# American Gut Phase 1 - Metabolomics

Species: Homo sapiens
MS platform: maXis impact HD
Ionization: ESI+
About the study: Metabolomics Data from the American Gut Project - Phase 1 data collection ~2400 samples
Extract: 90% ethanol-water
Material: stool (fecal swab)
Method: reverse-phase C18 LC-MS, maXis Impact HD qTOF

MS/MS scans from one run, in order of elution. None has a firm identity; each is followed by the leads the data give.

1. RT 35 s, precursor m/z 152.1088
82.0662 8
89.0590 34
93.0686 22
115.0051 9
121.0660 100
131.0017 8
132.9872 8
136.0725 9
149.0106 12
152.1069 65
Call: Precursor loses CH5N to 121.0660. No formula scored well. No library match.

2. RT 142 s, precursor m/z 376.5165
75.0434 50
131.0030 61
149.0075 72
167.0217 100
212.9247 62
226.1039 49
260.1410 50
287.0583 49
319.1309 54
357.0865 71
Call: Low-mass fragments fit 75.0434 C3H7O2+. No formula scored well. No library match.

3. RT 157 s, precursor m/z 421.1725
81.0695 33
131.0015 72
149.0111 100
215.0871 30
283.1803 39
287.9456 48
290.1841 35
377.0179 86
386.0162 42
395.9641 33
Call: Low-mass fragments fit 81.0695 C6H9+. No formula scored well. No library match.
